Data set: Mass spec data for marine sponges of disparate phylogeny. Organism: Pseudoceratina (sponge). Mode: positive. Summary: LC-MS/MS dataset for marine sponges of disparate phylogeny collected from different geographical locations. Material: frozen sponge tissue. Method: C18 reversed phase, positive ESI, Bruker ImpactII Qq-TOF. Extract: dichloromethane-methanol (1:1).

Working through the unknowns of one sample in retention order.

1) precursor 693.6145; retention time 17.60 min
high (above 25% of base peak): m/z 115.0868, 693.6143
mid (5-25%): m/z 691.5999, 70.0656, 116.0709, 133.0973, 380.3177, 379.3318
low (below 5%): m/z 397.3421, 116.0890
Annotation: Ion C42H81N2O5+, likely [M+H]+ of C42H80N2O5; structure open. Likely class: Carboxylic acids and derivatives. (p = 0.95).
Annotated peaks: 70.0656: C4H8N+; 115.0868: C5H11N2O+; 116.0709: C5H10NO2+; 133.0973: C5H13N2O2+; 379.3318: C23H43N2O2+; 397.3421: C23H45N2O3+; 693.6143: C42H81N2O5+ precursor
Possible structures for C42H80N2O5 [M+H]+ (probability): CCCCCCCCCCCCCCCC(CC(=O)NC(CCCN)C(=O)O)OC(=O)CCCCCCCCCC1CC1CCCCCC (0.24); CCCCCCCCCC=CCCCCCCCC(=O)OC(CCCCCCCCC)CCCCCCCC(=O)NC(CCCN)C(=O)O (0.03); CCCCCCCCC=CCCCCCCCCC(=O)OC(CCCCCCCCCCCCCCC)CC(=O)NC(CCCN)C(=O)O (in silico) (0.03); something else (0.70)

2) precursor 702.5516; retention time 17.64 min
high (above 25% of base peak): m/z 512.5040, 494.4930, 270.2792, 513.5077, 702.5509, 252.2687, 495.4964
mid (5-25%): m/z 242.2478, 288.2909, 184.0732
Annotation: No formula scored well. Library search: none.

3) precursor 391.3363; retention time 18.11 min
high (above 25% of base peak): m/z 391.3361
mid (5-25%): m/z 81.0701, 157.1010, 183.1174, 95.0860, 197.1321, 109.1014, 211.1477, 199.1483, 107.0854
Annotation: Ion formula probably C29H43+. (p = 0.76).
Annotated peaks: 81.0701: C6H9+; 95.0860: C7H11+; 107.0854: C8H11+; 109.1014: C8H13+; 157.1010: C12H13+; 183.1174: C14H15+; 197.1321: C15H17+ (C14H26 lost); 199.1483: C15H19+ (C14H24 lost); 211.1477: C16H19+ (C13H24 lost); 391.3361: C29H43+ precursor

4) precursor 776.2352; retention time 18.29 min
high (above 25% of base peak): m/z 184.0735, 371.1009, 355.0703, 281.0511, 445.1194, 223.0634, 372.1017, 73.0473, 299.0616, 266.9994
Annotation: No formula scored well. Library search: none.

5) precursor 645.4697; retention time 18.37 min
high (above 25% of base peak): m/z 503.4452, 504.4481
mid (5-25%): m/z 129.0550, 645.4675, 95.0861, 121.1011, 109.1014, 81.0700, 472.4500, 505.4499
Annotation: Ion formula probably C37H66NaO7+. (p = 0.52).
Annotated peaks: 81.0700: C6H9+; 95.0861: C7H11+; 109.1014: C8H13+; 121.1011: C9H13+; 129.0550: C6H9O3+; 503.4452: C33H59O3+ (C4H7NaO4 lost); 645.4675: C37H66NaO7+ precursor

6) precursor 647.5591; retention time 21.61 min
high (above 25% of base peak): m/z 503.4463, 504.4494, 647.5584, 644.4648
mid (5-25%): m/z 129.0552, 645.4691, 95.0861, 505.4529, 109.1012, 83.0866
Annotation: By mass alone: 109.1012 C8H13+. No formula scored well. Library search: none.

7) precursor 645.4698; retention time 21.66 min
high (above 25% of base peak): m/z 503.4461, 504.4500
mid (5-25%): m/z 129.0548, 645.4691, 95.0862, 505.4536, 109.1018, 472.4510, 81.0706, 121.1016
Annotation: Ion formula probably C37H66NaO7+. (p = 0.52).
Annotated peaks: 81.0706: C6H9+; 95.0862: C7H11+; 109.1018: C8H13+; 121.1016: C9H13+; 129.0548: C6H9O3+; 503.4461: C33H59O3+ (C4H7NaO4 lost); 645.4691: C37H66NaO7+ precursor

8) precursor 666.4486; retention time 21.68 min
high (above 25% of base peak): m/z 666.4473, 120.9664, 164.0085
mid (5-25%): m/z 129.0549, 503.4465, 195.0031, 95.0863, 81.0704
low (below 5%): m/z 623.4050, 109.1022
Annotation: Ion formula probably C35H66NNaO7P+. (p = 0.67).
Annotated peaks: 81.0704: C6H9+; 95.0863: C7H11+; 129.0549: C6H9O3+; 164.0085: C2H8NNaO4P+; 195.0031: C3H9NaO6P+; 503.4465: C33H59O3+ (C2H7NNaO4P lost); 623.4050: C33H61NaO7P+ (C2H5N lost); 666.4473: C35H66NNaO7P+ precursor
